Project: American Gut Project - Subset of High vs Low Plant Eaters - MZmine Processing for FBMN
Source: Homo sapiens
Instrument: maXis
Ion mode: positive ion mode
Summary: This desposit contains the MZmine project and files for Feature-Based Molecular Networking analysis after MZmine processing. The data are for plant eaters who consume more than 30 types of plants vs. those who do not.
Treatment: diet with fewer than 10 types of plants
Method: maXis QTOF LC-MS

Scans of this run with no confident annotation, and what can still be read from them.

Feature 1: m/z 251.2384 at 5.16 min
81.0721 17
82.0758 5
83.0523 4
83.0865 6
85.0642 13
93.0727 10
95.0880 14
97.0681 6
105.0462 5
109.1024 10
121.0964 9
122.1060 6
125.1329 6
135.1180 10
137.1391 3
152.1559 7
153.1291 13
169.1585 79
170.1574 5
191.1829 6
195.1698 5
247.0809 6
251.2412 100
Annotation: By mass alone: 153.1291 C10H17O+, 135.1180 C10H15+, 125.1329 C9H17+, 109.1024 C8H13+, 83.0865 C6H11+. Formula: undetermined. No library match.

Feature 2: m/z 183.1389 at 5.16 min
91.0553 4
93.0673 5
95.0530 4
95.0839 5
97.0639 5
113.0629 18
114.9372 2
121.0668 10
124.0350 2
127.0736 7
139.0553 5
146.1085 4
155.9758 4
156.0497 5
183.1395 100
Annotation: Best ion formula, uncertain: C11H19O2+.

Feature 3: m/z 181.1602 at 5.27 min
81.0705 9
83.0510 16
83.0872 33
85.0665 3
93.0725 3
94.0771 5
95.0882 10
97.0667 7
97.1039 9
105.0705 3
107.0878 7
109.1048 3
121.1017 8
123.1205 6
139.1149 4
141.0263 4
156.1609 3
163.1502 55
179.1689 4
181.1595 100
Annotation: Mass differences fit H2O to 163.1502. By mass alone: 121.1017 C9H13+, 81.0705 C6H9+. Formula: undetermined. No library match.

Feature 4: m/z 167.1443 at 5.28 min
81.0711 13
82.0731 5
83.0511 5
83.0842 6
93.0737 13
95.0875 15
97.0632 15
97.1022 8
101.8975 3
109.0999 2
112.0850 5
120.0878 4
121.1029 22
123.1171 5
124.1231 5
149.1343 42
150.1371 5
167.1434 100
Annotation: C11H19O+; most likely C11H18O as [M+H]+. No structure assigned.
Peak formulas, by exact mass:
  81.0711 = C6H9+ loss of C5H10O
  97.1022 = C7H13+ loss of C4H6O
  121.1029 = C9H13+ loss of C2H6O
  123.1171 = C9H15+ loss of C2H4O
  149.1343 = C11H17+ loss of H2O
  167.1434 = precursor
Possible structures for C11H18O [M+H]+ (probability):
  Nopol, CC1(C)C2CC=C(CCO)C1C2 (0.24)
  2-(4-methylcyclohex-3-en-1-yl)but-3-en-2-ol, C=CC(C)(O)C1CC=C(C)CC1 (0.20)
  undeca-7,9-dienal, CC=CC=CCCCCCC=O (0.04)
  something else (0.52)

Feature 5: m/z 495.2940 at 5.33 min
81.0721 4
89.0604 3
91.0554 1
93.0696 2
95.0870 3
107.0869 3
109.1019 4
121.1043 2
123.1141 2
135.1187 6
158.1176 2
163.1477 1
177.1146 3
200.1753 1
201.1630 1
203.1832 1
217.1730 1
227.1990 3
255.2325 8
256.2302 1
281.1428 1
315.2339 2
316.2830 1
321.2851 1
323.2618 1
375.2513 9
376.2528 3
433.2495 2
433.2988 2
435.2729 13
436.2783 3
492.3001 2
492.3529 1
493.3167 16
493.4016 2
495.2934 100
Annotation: By mass alone: 109.1019 C8H13+, 107.0869 C8H11+, 91.0554 C7H7+, 89.0604 C4H9O2+. Possible markers: 89.0604 (polyethylene glycol unit). Formula: undetermined. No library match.

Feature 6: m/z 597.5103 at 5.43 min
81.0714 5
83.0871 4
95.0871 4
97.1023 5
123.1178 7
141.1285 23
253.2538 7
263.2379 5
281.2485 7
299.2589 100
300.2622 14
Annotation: Composition C36H69O6+; not identified further.

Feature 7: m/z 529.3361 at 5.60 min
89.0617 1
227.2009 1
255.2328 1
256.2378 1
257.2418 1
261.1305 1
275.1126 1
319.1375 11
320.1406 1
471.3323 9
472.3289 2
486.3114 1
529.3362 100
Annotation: C26H50NaO9+; most likely C26H50O9 as [M+Na]+. No structure assigned.

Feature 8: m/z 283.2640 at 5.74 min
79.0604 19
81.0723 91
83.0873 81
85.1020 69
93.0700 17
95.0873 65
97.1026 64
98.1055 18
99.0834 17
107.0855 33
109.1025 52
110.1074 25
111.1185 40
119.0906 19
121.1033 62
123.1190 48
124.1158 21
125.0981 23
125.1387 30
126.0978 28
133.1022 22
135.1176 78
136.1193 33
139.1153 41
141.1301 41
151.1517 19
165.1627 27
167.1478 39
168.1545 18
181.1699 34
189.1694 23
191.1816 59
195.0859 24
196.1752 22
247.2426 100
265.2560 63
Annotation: Composition C18H35O2+; not identified further. Some main peaks are unassigned, so the spectrum may be mixed.

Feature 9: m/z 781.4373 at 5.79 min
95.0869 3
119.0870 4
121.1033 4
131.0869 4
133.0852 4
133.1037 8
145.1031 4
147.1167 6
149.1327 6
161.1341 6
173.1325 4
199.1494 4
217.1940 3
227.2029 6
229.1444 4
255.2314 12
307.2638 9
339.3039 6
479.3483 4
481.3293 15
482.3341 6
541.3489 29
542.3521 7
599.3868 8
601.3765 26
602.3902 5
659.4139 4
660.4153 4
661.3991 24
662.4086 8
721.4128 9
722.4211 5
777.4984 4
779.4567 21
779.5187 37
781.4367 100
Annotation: Mass differences fit C6H12O6 to 601.3765. By mass alone: 161.1341 C12H17+, 131.0869 C10H11+, 119.0870 C9H11+, 95.0869 C7H11+. Formula: undetermined. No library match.

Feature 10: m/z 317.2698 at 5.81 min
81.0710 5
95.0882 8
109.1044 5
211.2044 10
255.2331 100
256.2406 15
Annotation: [M+H]+ of C18H36O4; a weak lead is 2-(2-hydroxyethoxy)ethyl tetradecanoate, CCCCCCCCCCCCCC(=O)OCCOCCO or something close to it. A better scan would help confirm this.
Peak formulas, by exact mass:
  81.0710 = C6H9+
  255.2331 = C16H31O2+ loss of C2H6O2
Possible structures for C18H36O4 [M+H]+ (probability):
  2-(2-hydroxyethoxy)ethyl tetradecanoate, CCCCCCCCCCCCCC(=O)OCCOCCO (0.61)
  something else (0.39)

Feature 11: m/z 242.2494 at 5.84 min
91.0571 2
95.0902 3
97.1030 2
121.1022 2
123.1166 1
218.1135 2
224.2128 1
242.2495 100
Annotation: Best ion formula, uncertain: C15H32NO+. A better scan would help confirm this.

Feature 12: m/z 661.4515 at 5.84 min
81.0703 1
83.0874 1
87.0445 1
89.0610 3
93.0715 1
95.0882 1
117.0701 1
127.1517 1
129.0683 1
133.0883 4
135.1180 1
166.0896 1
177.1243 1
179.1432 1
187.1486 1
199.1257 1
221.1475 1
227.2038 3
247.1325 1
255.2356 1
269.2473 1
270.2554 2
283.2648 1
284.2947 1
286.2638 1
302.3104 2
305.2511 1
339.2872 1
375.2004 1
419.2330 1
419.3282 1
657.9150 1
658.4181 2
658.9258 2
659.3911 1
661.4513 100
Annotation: By mass alone: 135.1180 C10H15+, 89.0610 C4H9O2+, 87.0445 C4H7O2+, 81.0703 C6H9+. Possible markers: 89.0610 (polyethylene glycol unit). Formula: undetermined. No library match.

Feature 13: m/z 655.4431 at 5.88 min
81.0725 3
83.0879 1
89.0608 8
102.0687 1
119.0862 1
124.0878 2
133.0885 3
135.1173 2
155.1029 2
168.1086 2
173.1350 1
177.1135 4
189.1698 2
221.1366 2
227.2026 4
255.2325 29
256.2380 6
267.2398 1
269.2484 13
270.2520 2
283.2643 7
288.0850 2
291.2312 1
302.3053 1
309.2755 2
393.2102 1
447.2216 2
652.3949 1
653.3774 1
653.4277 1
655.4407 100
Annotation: By mass alone: 135.1173 C10H15+, 124.0878 C6H10N3+, 89.0608 C4H9O2+. Possible markers: 89.0608 (polyethylene glycol unit). Formula: undetermined. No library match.

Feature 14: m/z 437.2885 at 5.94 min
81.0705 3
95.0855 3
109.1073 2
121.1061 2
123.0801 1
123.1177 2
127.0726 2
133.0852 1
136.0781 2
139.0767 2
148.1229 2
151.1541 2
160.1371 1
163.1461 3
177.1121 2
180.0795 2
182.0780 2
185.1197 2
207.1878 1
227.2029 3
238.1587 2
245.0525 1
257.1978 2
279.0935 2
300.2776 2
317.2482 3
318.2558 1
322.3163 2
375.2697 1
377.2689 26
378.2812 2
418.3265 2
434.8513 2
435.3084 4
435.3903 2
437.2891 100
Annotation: Best ion formula, uncertain: C23H42NaO6+.
Peak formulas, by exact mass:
  81.0705 = C6H9+
  95.0855 = C7H11+
  123.1177 = C9H15+
  139.0767 = C8H11O2+
  185.1197 = C10H17O3+
  227.2029 = C14H27O2+
  317.2482 = C19H34NaO2+ loss of C4H8O4
  377.2689 = C21H38NaO4+ loss of C2H4O2
  437.2891 = precursor

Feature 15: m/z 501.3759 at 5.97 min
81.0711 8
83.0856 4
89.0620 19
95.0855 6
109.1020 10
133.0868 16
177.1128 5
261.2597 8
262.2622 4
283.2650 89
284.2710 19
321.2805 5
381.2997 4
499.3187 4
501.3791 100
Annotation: By mass alone: 133.0868 C6H13O3+, 109.1020 C8H13+, 81.0711 C6H9+. Possible markers: 133.0868 (polyethylene glycol unit). Formula: undetermined. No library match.

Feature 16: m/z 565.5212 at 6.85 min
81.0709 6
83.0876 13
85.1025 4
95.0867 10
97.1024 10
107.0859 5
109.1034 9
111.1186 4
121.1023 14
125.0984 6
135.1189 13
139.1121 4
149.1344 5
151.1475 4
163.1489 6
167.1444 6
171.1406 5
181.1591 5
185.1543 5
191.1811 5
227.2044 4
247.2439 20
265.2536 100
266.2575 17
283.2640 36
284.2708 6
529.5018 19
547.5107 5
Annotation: Composition C36H69O4+; not identified further.
